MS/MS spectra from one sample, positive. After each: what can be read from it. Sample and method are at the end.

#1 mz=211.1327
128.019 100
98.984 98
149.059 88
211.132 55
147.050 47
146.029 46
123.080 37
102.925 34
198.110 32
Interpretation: Tentative composition C12H19O3+. The call may need more than this one scan. Much of the strong signal is not assigned to this ion. The spectrum may be mixed. Elutes at 1.5 min. CE 30.

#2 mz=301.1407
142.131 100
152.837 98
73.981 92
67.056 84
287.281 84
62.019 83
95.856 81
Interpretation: Composition C16H22NaO4+; not identified further. Another ion of the same compound would help confirm this. Much of the strong signal is not assigned to this ion. Elutes at 1.5 min. CE 30.

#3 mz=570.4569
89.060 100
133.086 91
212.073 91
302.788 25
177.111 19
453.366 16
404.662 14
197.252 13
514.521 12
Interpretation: Tentative composition C29H64NO9+. The call may need more than this one scan. Elutes at 1.6 min. CE 30.
Peaks: 133.086 C6H13O3+; 89.060 C4H9O2+

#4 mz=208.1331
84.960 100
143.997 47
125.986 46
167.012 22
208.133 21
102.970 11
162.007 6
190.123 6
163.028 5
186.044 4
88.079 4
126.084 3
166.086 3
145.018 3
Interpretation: Tentative composition C12H18NO2+. The call may need more than this one scan. Much of the strong signal is not assigned to this ion. The spectrum may be mixed. Elutes at 1.6 min. CE 30.

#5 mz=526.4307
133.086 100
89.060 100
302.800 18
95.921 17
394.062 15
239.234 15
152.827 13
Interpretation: Tentative composition C27H60NO8+. Elutes at 1.6 min. CE 30.

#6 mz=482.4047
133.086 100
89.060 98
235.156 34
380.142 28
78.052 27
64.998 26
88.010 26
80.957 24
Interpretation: No confident formula. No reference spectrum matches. Elutes at 1.6 min. CE 30.

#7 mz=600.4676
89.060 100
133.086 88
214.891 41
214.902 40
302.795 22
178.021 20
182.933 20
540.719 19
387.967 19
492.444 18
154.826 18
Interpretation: Tentatively Polidocanol, CCCCCCCCCCCCOCCOCCOCCOCCOCCOCCOCCOCCOCCO or a related isomer (C30H62O10, [M+NH4]+). Elutes at 1.6 min. CE 30.

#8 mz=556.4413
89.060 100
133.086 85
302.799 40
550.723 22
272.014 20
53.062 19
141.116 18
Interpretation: Ion C28H62NO9+, likely [M+NH4]+ of C28H58O9; structure open. Class: Organooxygen compounds. Elutes at 1.6 min. CE 30.
Peaks: 133.086 C6H13O3+; 89.060 C4H9O2+
Possible structures for C28H58O9 [M+NH4]+ (probability): Octaethylene glycol monododecyl ether, CCCCCCCCCCCCOCCOCCOCCOCCOCCOCCOCCOCCO (0.46); CCCCCCOCCOCCOCCOCCOCCOCCOCCOCCOCCCCCC (0.07); CCCCCCCOCCOCCOCCOCCOCCOCCOCCOCCOCCCCC (0.06); other (0.41)

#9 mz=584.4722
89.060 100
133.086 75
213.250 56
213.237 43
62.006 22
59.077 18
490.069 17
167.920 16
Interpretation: Tentative composition C30H66NO9+. Elutes at 1.6 min. CE 30.
Peaks: 133.086 C6H13O3+; 89.060 C4H9O2+
Possible structures for C30H62O9 [M+NH4]+ (probability): CCCCCCCCCCCCCCOCCOCCOCCOCCOCCOCCOCCOCCO (0.39); other (0.61)

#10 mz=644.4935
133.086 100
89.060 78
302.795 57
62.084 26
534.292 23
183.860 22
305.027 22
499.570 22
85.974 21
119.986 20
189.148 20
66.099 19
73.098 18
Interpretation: Ion C32H70NO11+, likely [M+NH4]+ of C32H66O11; structure open. Much of the strong signal is not assigned to this ion. Elutes at 1.6 min. CE 30.

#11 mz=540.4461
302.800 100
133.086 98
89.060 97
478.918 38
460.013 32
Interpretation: Tentative composition C28H62NO8+. Elutes at 1.6 min. CE 30.
Possible structures for C28H58O8 [M+NH4]+ (probability): CCCCCCCCCCCCCCOCCOCCOCCOCCOCCOCCOCCO (0.26); other (0.74)

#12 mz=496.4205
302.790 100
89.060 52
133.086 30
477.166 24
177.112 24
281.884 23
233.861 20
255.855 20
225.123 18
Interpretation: Tentative composition C26H58NO7+. The call may need more than this one scan. Much of the strong signal is not assigned to this ion. Elutes at 1.6 min. CE 30.

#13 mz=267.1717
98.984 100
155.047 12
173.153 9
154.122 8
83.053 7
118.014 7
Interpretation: Tentatively Tributyl phosphate, CCCCOP(=O)(OCCCC)OCCCC (C12H27O4P, [M+H]+). Elutes at 1.6 min. CE 30.
Peaks: 155.047 C4H12O4P+; 98.984 H4O4P+
Possible structures for C12H27O4P [M+H]+ (probability): Tributyl phosphate, CCCCOP(=O)(OCCCC)OCCCC (0.56); other (0.44)

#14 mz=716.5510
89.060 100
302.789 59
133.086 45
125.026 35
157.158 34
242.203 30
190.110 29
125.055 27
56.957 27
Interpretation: Tentative composition C36H78NO12+. Elutes at 1.6 min. CE 30.
Peaks: 242.203 C18H26+•; 133.086 C6H13O3+; 89.060 C4H9O2+

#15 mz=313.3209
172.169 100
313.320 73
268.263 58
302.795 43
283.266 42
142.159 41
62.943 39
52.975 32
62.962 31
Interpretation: Tentative composition C19H41N2O+. Elutes at 1.6 min. CE 30.

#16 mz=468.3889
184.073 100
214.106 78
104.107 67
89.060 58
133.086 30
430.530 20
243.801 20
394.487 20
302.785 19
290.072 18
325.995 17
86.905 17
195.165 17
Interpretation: No confident formula. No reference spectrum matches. The spectrum may be mixed. Elutes at 1.6 min. CE 30.

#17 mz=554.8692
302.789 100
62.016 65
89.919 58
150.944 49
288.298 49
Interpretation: Likely inorganic or metal-containing ion. Elutes at 1.6 min. CE 30.

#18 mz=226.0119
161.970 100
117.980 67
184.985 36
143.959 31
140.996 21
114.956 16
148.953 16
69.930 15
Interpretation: Likely inorganic or metal-containing ion. The spectrum may be mixed. Elutes at 1.6 min. CE 30.

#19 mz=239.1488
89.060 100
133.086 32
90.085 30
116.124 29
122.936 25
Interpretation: Tentatively pentaethylene glycol, OCCOCCOCCOCCOCCO or a related isomer (C10H22O6, [M+H]+). Class: Organooxygen compounds. Elutes at 1.7 min. CE 30.
Peaks: 133.086 C6H13O3+; 89.060 C4H9O2+
Possible structures for C10H22O6 [M+H]+ (probability): pentaethylene glycol, OCCOCCOCCOCCOCCO (0.38); other (0.62)

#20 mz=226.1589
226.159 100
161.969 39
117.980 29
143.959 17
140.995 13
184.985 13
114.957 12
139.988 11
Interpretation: Likely inorganic or metal-containing ion. The spectrum may be mixed. Elutes at 1.7 min. CE 30.

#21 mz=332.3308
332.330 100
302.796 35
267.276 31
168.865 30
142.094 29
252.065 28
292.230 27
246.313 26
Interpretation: Composition C23H42N+; not identified further. A better scan would help confirm this. Much of the strong signal is not assigned to this ion. The spectrum may be mixed. Elutes at 1.7 min. CE 30.

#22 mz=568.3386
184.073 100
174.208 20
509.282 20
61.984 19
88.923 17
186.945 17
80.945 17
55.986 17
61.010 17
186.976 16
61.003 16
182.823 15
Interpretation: A weak lead: LPC 22:6, C30H50NO7P, [M+H]+. Much of the strong signal is not assigned to this ion. Elutes at 1.7 min. CE 30.

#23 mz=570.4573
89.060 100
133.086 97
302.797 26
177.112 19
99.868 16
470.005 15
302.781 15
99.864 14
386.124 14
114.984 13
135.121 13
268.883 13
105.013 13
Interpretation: Ion C29H64NO9+, likely [M+NH4]+ of C29H60O9; structure open. Class: Organooxygen compounds. A better scan would help confirm this. Elutes at 1.7 min. CE 30.
Peaks: 177.112 C8H17O4+; 133.086 C6H13O3+; 89.060 C4H9O2+
Possible structures for C29H60O9 [M+NH4]+ (probability): CCCCCCCCCCCC(C)OCCOCCOCCOCCOCCOCCOCCOCCO (0.23); CCCCCCCCCCCCCOCCOCCOCCOCCOCCOCCOCCOCCO (0.13); CCCCCCCCCCC(CC)OCCOCCOCCOCCOCCOCCOCCOCCO (in silico) (0.03); CCCCCCC(CCCCCC)OCCOCCOCCOCCOCCOCCOCCOCCO (in silico) (0.03); other (0.58)

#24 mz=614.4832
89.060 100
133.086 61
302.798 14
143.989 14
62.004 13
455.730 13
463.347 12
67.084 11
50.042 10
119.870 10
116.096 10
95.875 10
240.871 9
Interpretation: Ion C31H68NO10+, likely [M+NH4]+ of C31H64O10; structure open. Elutes at 1.7 min. CE 30.
Peaks: 133.086 C6H13O3+; 89.060 C4H9O2+
Possible structures for C31H64O10 [M+NH4]+ (probability): CCCCCCCCCCCCCOCCOCCOCCOCCOCCOCCOCCOCCOCCO (0.17); other (0.83)

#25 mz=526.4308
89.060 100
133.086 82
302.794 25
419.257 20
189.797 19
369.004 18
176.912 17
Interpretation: Tentative composition C27H60NO8+. Elutes at 1.7 min. CE 30.

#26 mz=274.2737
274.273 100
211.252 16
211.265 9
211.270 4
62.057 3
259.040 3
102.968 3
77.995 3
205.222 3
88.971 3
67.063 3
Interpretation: Tentative composition C16H36NO2+. Elutes at 1.7 min. CE 30.

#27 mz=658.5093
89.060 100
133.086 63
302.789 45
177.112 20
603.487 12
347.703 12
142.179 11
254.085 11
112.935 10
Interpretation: Tentative composition C33H72NO11+. A better scan would help confirm this. Elutes at 1.7 min. CE 30.
Peaks: 177.112 C8H17O4+; 133.086 C6H13O3+; 89.060 C4H9O2+
Possible structures for C33H68O11 [M+NH4]+ (probability): C13-Alcohol-10-ethoxylate, CCCCCCCCCCCCCOCCOCCOCCOCCOCCOCCOCCOCCOCCOCCO (0.24); other (0.76)

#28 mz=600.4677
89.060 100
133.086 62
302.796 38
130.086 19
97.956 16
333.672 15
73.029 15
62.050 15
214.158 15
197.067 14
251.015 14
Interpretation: Likely Polidocanol, CCCCCCCCCCCCOCCOCCOCCOCCOCCOCCOCCOCCOCCO or a close isomer (C30H62O10, [M+NH4]+). Elutes at 1.8 min. CE 30.
Peaks: 197.067 C6H13O7+; 133.086 C6H13O3+; 89.060 C4H9O2+; 73.029 C3H5O2+
Possible structures for C30H62O10 [M+NH4]+ (probability): Polidocanol, CCCCCCCCCCCCOCCOCCOCCOCCOCCOCCOCCOCCOCCO (0.47); CCCCCCOCCOCCOCCOCCOCCOCCOCCOCCOCCOCCCCCC (0.04); other (0.49)

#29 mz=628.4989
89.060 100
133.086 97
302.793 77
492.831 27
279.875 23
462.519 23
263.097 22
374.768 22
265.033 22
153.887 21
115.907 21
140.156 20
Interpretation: Ion C32H70NO10+, likely [M+NH4]+ of C32H66O10; structure open. Elutes at 1.8 min. CE 30.

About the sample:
Acquired on: Thermo Q Exactive HF-X Orbitrap
Study design: Hep3B liver cells expressing wild type or I148M mutant PNPLA3 were grown with or without oleic acid to study effects on the cellular lipidome. The design crosses genotype with oleic acid supplementation, with three biological replicates and technical injections each.
Preparation in this study: Cells treated 24 h, MTBE/methanol lipid extraction with SPLASH LIPIDOMIX internal standard; reversed phase C30 LC, Q Exactive HF-X, polarity switching, MS 200-1400 m/z.
Run type: pooled QC
Method: data-dependent MS2, positive mode
Sample metadata: material: Hep3B Cells; chromatography: Reversed phase; Thermo Accucore C30 (150 x 2.1mm,2.6um)
Study: Hep3B PNPLA3 wild type and PNPLA3(I148M) lipidomics
